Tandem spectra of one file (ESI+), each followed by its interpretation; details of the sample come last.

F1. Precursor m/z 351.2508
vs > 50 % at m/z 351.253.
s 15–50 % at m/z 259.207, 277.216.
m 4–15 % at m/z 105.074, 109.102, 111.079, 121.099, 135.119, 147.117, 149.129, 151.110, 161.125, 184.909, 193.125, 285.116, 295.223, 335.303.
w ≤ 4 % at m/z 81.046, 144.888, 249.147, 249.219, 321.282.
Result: Best ion formula, uncertain: C21H35O4+. Eluted at 1012 s.

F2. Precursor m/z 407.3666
vs > 50 % at m/z 109.100 [C8H13+], 407.365 [C30H47+ precursor].
s 15–50 % at m/z 147.118, 189.164, 191.179 [C14H23+], 203.179, 217.195.
m 4–15 % at m/z 95.085 [C7H11+], 105.069 [C8H9+], 107.086 [C8H11+], 110.104, 121.100, 123.118, 133.102, 135.114, 161.132, 175.149, 187.147 [C14H19+], 201.163 [C15H21+], 205.194 [C15H25+], 215.180, 257.230.
Result: Best ion formula, uncertain: C30H47+. This scan alone may not settle the call. Confidence 0.83. Eluted at 1012 s.
Ranked candidates: Betulin, C=C(C)C1CCC2(CO)CCC3(C)C(CCC4C5(C)CCC(O)C(C)(C)C5CCC43C)C12 as [M+H-2H2O]+ 6%; Lupenone, C=C(C)C1CCC2(C)CCC3(C)C(CCC4C5(C)CCC(=O)C(C)(C)C5CCC43C)C12 as [M+H-H2O]+ 4%; none of these 90%

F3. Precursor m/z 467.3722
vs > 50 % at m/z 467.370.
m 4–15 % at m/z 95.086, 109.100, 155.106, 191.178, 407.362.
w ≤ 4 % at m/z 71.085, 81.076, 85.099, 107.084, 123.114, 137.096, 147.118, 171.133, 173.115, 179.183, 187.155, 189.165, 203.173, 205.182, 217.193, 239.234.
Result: Best ion formula, uncertain: C28H51O5+. Possibly formed in the source. Eluted at 1011 s.

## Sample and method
Organism: Euphorbia lagascae
Mass spectrometer: maXis
Study design: Pooled ethyl acetate extracts of 43 Euphorbia species from a botanical garden greenhouse were profiled by LC-MS/MS to compare specialized metabolite diversity across species and subgeneric clades. The design is a species survey with one pooled extract per species.
Method: LC-MS/MS reverse phase C18, ESI positive, qTOF maXis II
Material: whole plant, pooled specimens
Setting: botanical garden greenhouse
Extract: ethyl acetate then acetonitrile
Study: Metabolomic profiles of 43 Euphorbia species
Keywords: Euphorbia, LC-MS
